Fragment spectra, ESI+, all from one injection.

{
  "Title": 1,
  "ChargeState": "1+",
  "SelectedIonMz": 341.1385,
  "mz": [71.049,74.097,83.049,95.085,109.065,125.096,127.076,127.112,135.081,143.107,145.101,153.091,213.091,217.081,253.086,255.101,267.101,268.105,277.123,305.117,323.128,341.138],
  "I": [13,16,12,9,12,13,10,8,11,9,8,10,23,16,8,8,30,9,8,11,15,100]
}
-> Best ion formula, uncertain: C20H21O5+. Observed at 3.6 min.
Annotated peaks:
71.049 C4H7O+
83.049 C5H7O+
95.085 C7H11+
109.065 C7H9O+
125.096 C8H13O+
127.076 C7H11O2+
127.112 C8H15O+
135.081 C9H11O+
143.107 C8H15O2+ (loss of C12H6O3)
145.101 C11H13+ (loss of C9H8O5)
153.091 C9H13O2+ (loss of C11H8O3)
213.091 C14H13O2+ (loss of C6H8O3)
253.086 C16H13O3+ (loss of C4H8O2)
255.101 C16H15O3+ (loss of C4H6O2)
267.101 C17H15O3+ (loss of C3H6O2)
277.123 C19H17O2+ (loss of CH2O2 + H2O)
305.117 C20H17O3+ (loss of 2 H2O)
323.128 C20H19O4+ (loss of H2O)
341.138 precursor

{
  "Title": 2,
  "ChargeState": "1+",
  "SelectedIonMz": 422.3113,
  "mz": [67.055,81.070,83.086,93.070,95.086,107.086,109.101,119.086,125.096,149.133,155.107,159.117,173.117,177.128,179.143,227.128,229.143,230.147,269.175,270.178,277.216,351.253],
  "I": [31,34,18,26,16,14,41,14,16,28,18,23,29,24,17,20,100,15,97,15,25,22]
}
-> Likely the lipid MG 18:1;O3 (C21H40O7, [M+NH4]+). Observed at 3.6 min.
Annotated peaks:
67.055 C5H7+
81.070 C6H9+
83.086 C6H11+
93.070 C7H9+
95.086 C7H11+
107.086 C8H11+
109.101 C8H13+
119.086 C9H11+
125.096 C8H13O+
149.133 C11H17+
155.107 C9H15O2+
159.117 C12H15+
173.117 C9H17O3+
177.128 C12H17O+
179.143 C12H19O+
227.128 C12H19O4+ (loss of C9H25NO3)
229.143 C12H21O4+ (loss of C9H23NO3)
277.216 C18H29O2+ (loss of C3H15NO5)
351.253 C21H35O4+ (loss of H9NO3)

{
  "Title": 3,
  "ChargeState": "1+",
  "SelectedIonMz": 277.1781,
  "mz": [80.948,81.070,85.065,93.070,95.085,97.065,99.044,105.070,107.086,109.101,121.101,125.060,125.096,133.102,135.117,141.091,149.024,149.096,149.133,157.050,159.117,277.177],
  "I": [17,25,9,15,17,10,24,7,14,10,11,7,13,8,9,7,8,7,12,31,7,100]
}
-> Best ion formula, uncertain: C15H26NaO3+. Observed at 3.7 min.
Annotated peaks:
81.070 C6H9+ (loss of C9H17NaO3)
85.065 C5H9O+ (loss of C10H17NaO2)
93.070 C7H9+ (loss of C8H17NaO3)
95.085 C7H11+ (loss of C8H15NaO3)
97.065 C6H9O+ (loss of C9H17NaO2)
99.044 C5H7O2+ (loss of C10H19NaO)
105.070 C8H9+ (loss of C7H17NaO3)
107.086 C8H11+ (loss of C7H15NaO3)
109.101 C8H13+ (loss of C7H13NaO3)
121.101 C9H13+ (loss of C6H13NaO3)
125.060 C7H9O2+ (loss of C8H17NaO)
125.096 C8H13O+ (loss of C7H13NaO2)
133.102 C10H13+ (loss of C5H13NaO3)
135.117 C10H15+ (loss of C5H11NaO3)
141.091 C8H13O2+ (loss of C7H13NaO)
149.096 C10H13O+ (loss of C5H13NaO2)
149.133 C11H17+ (loss of C4H9NaO3)
159.117 C12H15+ (loss of C3H11NaO3)
277.177 precursor

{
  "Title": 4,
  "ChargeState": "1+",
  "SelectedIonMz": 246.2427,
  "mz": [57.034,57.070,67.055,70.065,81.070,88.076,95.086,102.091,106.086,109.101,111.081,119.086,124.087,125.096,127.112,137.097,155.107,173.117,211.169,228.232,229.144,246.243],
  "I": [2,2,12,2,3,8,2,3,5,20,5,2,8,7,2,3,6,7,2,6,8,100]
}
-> Composition C14H32NO2+; not identified further. A better scan would help confirm this. Observed at 3.7 min.
Annotated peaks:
57.034 C3H5O+ (loss of C11H27NO)
57.070 C4H9+ (loss of C10H23NO2)
67.055 C5H7+ (loss of C9H25NO2)
81.070 C6H9+ (loss of C8H23NO2)
95.086 C7H11+ (loss of C7H21NO2)
109.101 C8H13+ (loss of C6H19NO2)
111.081 C7H11O+ (loss of C7H21NO)
125.096 C8H13O+ (loss of C6H19NO)
127.112 C8H15O+ (loss of C6H17NO)
228.232 C14H30NO+ (loss of H2O)
246.243 precursor

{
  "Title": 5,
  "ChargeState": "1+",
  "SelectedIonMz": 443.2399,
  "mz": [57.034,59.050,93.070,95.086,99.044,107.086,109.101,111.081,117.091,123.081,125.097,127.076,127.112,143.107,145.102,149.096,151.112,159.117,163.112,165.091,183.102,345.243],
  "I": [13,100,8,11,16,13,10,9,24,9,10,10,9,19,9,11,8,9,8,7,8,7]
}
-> Best ion formula, uncertain: C24H36NaO6+. This spectrum alone may not be enough to confirm it. Observed at 3.7 min.
Annotated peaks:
57.034 C3H5O+
59.050 C3H7O+
93.070 C7H9+
95.086 C7H11+
99.044 C5H7O2+
107.086 C8H11+
109.101 C8H13+
111.081 C7H11O+
117.091 C6H13O2+
123.081 C8H11O+
125.097 C8H13O+
127.076 C7H11O2+
127.112 C8H15O+
143.107 C8H15O2+
145.102 C11H13+
149.096 C10H13O+
151.112 C10H15O+
159.117 C12H15+
163.112 C11H15O+
165.091 C10H13O2+
183.102 C10H15O3+
345.243 C22H33O3+ (loss of C2H3NaO3)

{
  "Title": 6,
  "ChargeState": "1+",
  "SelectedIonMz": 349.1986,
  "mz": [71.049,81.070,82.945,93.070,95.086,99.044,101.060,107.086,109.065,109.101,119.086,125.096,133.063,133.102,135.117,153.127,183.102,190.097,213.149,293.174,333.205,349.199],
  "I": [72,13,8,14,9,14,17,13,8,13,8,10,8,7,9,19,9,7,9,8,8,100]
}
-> Likely formula C18H30O5 ([M+Na]+, ion C18H30NaO5+). Another ion of the same compound would help confirm this. Observed at 3.7 min.
Annotated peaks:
71.049 C4H7O+
81.070 C6H9+
93.070 C7H9+
95.086 C7H11+
99.044 C5H7O2+
101.060 C5H9O2+
107.086 C8H11+
109.065 C7H9O+
109.101 C8H13+
119.086 C9H11+
125.096 C8H13O+
133.063 C7H10NaO+
133.102 C10H13+
135.117 C10H15+
153.127 C10H17O+ (loss of C8H13NaO4)
183.102 C10H15O3+ (loss of C8H15NaO2)
213.149 C12H21O3+ (loss of C6H9NaO2)
293.174 C17H25O4+ (loss of CH5NaO)
349.199 precursor

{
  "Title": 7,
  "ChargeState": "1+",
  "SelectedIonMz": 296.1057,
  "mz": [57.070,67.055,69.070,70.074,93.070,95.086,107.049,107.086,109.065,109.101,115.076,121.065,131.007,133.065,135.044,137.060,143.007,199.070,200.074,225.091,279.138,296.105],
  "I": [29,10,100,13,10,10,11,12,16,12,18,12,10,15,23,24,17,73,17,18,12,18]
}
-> Fragments with one fitting formula: 137.060 C8H9O2+, 121.065 C8H9O+, 115.076 C6H11O2+, 109.101 C8H13+, 109.065 C7H9O+, 107.086 C8H11+, 107.049 C7H7O+, 95.086 C7H11+, 93.070 C7H9+, 69.070 C5H9+, 67.055 C5H7+, 57.070 C4H9+. Observed at 3.7 min.

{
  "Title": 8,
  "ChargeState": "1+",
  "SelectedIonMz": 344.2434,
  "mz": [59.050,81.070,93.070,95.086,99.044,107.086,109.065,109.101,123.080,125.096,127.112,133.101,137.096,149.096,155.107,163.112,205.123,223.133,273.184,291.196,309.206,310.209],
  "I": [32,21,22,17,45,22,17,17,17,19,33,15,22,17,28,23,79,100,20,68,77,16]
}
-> Likely formula C18H30O5 ([M+NH4]+, ion C18H34NO5+). Observed at 3.8 min.
Annotated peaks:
59.050 C3H7O+
81.070 C6H9+
93.070 C7H9+
95.086 C7H11+
99.044 C5H7O2+
107.086 C8H11+
109.065 C7H9O+
109.101 C8H13+
123.080 C8H11O+
125.096 C8H13O+
127.112 C8H15O+
133.101 C10H13+
137.096 C9H13O+
149.096 C10H13O+ (loss of C8H21NO4)
155.107 C9H15O2+ (loss of C9H19NO3)
163.112 C11H15O+ (loss of C7H19NO4)
273.184 C18H25O2+ (loss of H9NO3)
291.196 C18H27O3+ (loss of 2 H2O + NH3)
309.206 C18H29O4+ (loss of H2O + NH3)

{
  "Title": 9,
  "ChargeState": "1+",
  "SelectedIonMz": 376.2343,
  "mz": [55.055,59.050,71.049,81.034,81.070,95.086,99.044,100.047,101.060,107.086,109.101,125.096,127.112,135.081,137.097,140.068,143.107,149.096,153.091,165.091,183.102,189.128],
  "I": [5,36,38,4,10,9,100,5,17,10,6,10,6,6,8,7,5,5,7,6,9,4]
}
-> Likely formula C18H30O7 ([M+NH4]+, ion C18H34NO7+). Observed at 3.8 min.
Annotated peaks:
55.055 C4H7+
59.050 C3H7O+
71.049 C4H7O+
81.034 C5H5O+
81.070 C6H9+
95.086 C7H11+
99.044 C5H7O2+
101.060 C5H9O2+
107.086 C8H11+
109.101 C8H13+
125.096 C8H13O+
127.112 C8H15O+
135.081 C9H11O+
137.097 C9H13O+
143.107 C8H15O2+
149.096 C10H13O+
153.091 C9H13O2+
165.091 C10H13O2+
183.102 C10H15O3+ (loss of C8H19NO4)
189.128 C13H17O+ (loss of C5H17NO6)

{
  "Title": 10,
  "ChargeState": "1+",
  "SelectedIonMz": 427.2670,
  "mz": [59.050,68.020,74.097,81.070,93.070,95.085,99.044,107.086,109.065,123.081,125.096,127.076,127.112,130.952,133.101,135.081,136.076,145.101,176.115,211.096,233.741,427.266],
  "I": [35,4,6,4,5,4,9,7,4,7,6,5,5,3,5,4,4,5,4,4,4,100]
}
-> Best ion formula, uncertain: C21H40NaO7+. Another ion of the same compound would help confirm this. Observed at 3.8 min.
Annotated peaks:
59.050 C3H7O+
81.070 C6H9+
93.070 C7H9+
95.085 C7H11+
99.044 C5H7O2+
107.086 C8H11+
109.065 C7H9O+
123.081 C8H11O+
125.096 C8H13O+
127.076 C7H11O2+
127.112 C8H15O+
133.101 C10H13+
135.081 C9H11O+
145.101 C11H13+
427.266 precursor

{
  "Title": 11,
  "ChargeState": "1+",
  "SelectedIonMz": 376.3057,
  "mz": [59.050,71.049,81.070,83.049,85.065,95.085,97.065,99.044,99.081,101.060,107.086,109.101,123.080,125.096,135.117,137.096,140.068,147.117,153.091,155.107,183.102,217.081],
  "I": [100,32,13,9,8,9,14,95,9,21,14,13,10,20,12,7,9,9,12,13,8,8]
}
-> Likely formula C20H38O5 ([M+NH4]+, ion C20H42NO5+). Observed at 3.9 min.
Annotated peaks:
59.050 C3H7O+
71.049 C4H7O+
81.070 C6H9+
83.049 C5H7O+
85.065 C5H9O+
95.085 C7H11+
97.065 C6H9O+
99.044 C5H7O2+
99.081 C6H11O+
101.060 C5H9O2+
107.086 C8H11+
109.101 C8H13+
123.080 C8H11O+
125.096 C8H13O+
135.117 C10H15+
137.096 C9H13O+
147.117 C11H15+
153.091 C9H13O2+
155.107 C9H15O2+
183.102 C10H15O3+ (loss of C10H27NO2)

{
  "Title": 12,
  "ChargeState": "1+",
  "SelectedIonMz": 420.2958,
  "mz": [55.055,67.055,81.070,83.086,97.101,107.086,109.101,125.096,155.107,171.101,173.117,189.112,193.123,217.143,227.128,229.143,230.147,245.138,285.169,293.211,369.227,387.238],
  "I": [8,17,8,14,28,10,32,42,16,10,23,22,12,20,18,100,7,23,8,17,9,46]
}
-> Best ion formula, uncertain: C21H42NO7+. Another ion of the same compound would help confirm this. Observed at 3.9 min.
Annotated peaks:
55.055 C4H7+
67.055 C5H7+
81.070 C6H9+
83.086 C6H11+
97.101 C7H13+
107.086 C8H11+
109.101 C8H13+
125.096 C8H13O+
155.107 C9H15O2+
171.101 C9H15O3+
173.117 C9H17O3+
189.112 C9H17O4+
193.123 C12H17O2+
217.143 C11H21O4+
227.128 C12H19O4+ (loss of C9H23NO3)
229.143 C12H21O4+ (loss of C9H21NO3)
245.138 C12H21O5+ (loss of C9H21NO2)
293.211 C18H29O3+ (loss of C3H13NO4)

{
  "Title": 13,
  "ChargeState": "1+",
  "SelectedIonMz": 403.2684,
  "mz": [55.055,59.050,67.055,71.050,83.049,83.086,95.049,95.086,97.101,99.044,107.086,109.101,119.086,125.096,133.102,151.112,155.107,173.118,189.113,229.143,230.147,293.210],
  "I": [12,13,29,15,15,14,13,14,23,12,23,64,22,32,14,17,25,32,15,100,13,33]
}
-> Likely formula C21H38O7 ([M+H]+, ion C21H39O7+). Observed at 3.9 min.
Annotated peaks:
55.055 C4H7+
59.050 C3H7O+
67.055 C5H7+
71.050 C4H7O+
83.049 C5H7O+
83.086 C6H11+
95.049 C6H7O+
95.086 C7H11+
97.101 C7H13+
99.044 C5H7O2+
107.086 C8H11+
109.101 C8H13+
119.086 C9H11+
125.096 C8H13O+
133.102 C10H13+
151.112 C10H15O+
155.107 C9H15O2+
173.118 C9H17O3+
189.113 C9H17O4+
229.143 C12H21O4+ (loss of C9H18O3)

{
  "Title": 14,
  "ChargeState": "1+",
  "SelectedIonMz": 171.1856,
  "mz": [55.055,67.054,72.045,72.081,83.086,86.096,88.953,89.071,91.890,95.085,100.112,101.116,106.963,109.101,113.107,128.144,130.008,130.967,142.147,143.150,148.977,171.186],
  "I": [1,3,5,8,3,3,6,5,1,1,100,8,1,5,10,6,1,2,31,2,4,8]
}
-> Likely formula C10H22N2 ([M+H]+, ion C10H23N2+). Observed at 3.9 min.
Annotated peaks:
72.081 C4H10N+ (loss of C6H13N)
100.112 C6H14N+ (loss of C4H9N)
113.107 C6H13N2+ (loss of C4H10)
128.144 C8H18N+ (loss of C2H5N)
171.186 precursor
Chance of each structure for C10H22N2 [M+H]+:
N,N,N',N'-tetraethylethene-1,2-diamine, CCN(C=CN(CC)CC)CC 14%
other 86%

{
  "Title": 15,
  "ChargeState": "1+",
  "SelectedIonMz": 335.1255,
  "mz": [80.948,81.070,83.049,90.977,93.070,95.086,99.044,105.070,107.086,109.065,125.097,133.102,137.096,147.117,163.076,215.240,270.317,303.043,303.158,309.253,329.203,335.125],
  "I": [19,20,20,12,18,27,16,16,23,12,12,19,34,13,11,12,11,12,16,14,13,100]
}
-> Likely formula C19H20O4 ([M+Na]+, ion C19H20NaO4+). Another ion of the same compound would help confirm this. Observed at 4.0 min.
Annotated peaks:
81.070 C6H9+
83.049 C5H7O+
93.070 C7H9+
95.086 C7H11+
99.044 C5H7O2+
105.070 C8H9+
107.086 C8H11+
109.065 C7H9O+
125.097 C8H13O+
133.102 C10H13+
137.096 C9H13O+ (loss of C10H7NaO3)
147.117 C11H15+ (loss of C8H5NaO4)
163.076 C10H11O2+ (loss of C9H9NaO2)
335.125 precursor

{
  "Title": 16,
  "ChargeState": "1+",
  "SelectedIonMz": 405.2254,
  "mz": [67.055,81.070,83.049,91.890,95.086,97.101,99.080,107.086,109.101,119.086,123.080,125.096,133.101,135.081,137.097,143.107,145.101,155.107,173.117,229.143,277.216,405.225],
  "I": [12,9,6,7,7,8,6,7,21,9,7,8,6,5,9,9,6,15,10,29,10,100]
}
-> Fragments with one fitting formula: 173.117 C9H17O3+, 155.107 C9H15O2+, 145.101 C11H13+, 143.107 C8H15O2+, 137.097 C9H13O+, 135.081 C9H11O+, 133.101 C10H13+, 125.096 C8H13O+, 123.080 C8H11O+, 119.086 C9H11+, 109.101 C8H13+, 107.086 C8H11+, 99.080 C6H11O+, 97.101 C7H13+, 95.086 C7H11+, 83.049 C5H7O+, 81.070 C6H9+, 67.055 C5H7+. Observed at 4.0 min.

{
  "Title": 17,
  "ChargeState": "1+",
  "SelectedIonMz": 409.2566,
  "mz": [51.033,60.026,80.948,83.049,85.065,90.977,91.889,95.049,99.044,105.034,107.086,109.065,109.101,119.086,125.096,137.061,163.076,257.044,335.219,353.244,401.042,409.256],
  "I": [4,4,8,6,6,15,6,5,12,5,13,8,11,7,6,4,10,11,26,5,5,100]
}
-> Fragments with one fitting formula: 125.096 C8H13O+, 119.086 C9H11+, 109.101 C8H13+, 109.065 C7H9O+, 107.086 C8H11+, 99.044 C5H7O2+, 95.049 C6H7O+, 85.065 C5H9O+, 83.049 C5H7O+. Observed at 4.0 min.

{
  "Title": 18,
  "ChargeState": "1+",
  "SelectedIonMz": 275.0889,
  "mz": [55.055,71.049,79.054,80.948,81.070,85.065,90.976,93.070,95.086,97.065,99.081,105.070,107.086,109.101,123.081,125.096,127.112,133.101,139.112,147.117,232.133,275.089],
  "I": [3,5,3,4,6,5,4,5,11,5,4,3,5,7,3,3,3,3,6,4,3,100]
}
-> Best ion formula, uncertain: C13H16NaO5+. Observed at 4.0 min.
Annotated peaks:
55.055 C4H7+
71.049 C4H7O+
79.054 C6H7+ (loss of C7H9NaO5)
81.070 C6H9+ (loss of C7H7NaO5)
85.065 C5H9O+ (loss of C8H7NaO4)
93.070 C7H9+ (loss of C6H7NaO5)
95.086 C7H11+ (loss of C6H5NaO5)
97.065 C6H9O+ (loss of C7H7NaO4)
99.081 C6H11O+ (loss of C7H5NaO4)
105.070 C8H9+ (loss of C5H7NaO5)
107.086 C8H11+ (loss of C5H5NaO5)
109.101 C8H13+ (loss of C5H3NaO5)
123.081 C8H11O+ (loss of C5H5NaO4)
125.096 C8H13O+ (loss of C5H3NaO4)
133.101 C10H13+ (loss of C3H3NaO5)
139.112 C9H15O+ (loss of C4HNaO4)
147.117 C11H15+ (loss of C2HNaO5)
275.089 precursor
Chance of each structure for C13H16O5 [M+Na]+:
CCOC(=O)C1CC(=O)C(=C(O)C2CC2)C(=O)C1 10%
other 90%

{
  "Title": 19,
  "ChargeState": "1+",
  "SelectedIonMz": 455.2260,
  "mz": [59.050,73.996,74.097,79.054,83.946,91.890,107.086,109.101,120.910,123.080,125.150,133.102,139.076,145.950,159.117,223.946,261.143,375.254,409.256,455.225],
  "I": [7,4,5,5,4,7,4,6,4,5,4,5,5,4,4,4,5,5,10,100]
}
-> Composition C21H36NaO9+; not identified further. A better scan would help confirm this. Observed at 4.0 min.

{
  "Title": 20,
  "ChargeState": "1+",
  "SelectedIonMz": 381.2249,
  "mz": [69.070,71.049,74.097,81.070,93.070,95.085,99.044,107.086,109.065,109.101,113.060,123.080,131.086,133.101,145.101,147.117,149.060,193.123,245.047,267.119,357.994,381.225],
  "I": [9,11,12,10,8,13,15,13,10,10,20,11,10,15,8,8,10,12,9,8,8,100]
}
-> Best ion formula, uncertain: C19H34NaO6+. Another ion of the same compound would help confirm this. Observed at 4.1 min.
Annotated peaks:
69.070 C5H9+
71.049 C4H7O+
81.070 C6H9+
93.070 C7H9+
95.085 C7H11+
99.044 C5H7O2+
107.086 C8H11+
109.065 C7H9O+
109.101 C8H13+
113.060 C6H9O2+
123.080 C8H11O+
131.086 C10H11+
133.101 C10H13+
145.101 C11H13+
147.117 C11H15+
149.060 C9H9O2+
193.123 C12H17O2+ (loss of C7H17NaO4)
381.225 precursor

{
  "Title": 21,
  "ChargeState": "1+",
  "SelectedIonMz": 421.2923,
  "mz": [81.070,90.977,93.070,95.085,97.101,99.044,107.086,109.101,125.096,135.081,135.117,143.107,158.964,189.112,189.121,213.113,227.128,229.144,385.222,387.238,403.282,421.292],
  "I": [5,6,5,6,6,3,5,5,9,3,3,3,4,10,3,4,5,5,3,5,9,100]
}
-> Mass differences fit H2O to 403.282. Fragments with one fitting formula: 135.117 C10H15+, 135.081 C9H11O+, 125.096 C8H13O+, 109.101 C8H13+, 107.086 C8H11+, 99.044 C5H7O2+, 97.101 C7H13+, 95.085 C7H11+, 93.070 C7H9+, 81.070 C6H9+. Ranked ion formulas (unconfirmed): C23H42NaO5+ (78% of fragment height). Observed at 4.1 min.

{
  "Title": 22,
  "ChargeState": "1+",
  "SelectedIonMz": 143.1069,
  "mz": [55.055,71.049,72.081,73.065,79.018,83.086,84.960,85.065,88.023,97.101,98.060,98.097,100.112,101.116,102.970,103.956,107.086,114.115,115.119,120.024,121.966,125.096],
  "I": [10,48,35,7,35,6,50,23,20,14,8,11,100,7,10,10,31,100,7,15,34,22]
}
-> Likely formula C8H14O2 ([M+H]+, ion C8H15O2+). Some main peaks are unassigned, so the spectrum may be mixed. Observed at 4.2 min.

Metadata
Source: Homo sapiens
Mass spectrometer: Q Exactive
Study design: Pilot test of skin swab samples from people analysed by untargeted LC-MS/MS.
Preparation in this study: Swab extracts dissolved in methanol:water (50:50); 5 ul injection; Q Exactive Thermo mass spectrometer, LC-MS/MS.
Method: Q Exactive, LC-MS/MS
Extract: methanol:water (50:50)
Material: skin swab
Project: CMI Loreal pilot swab samples test
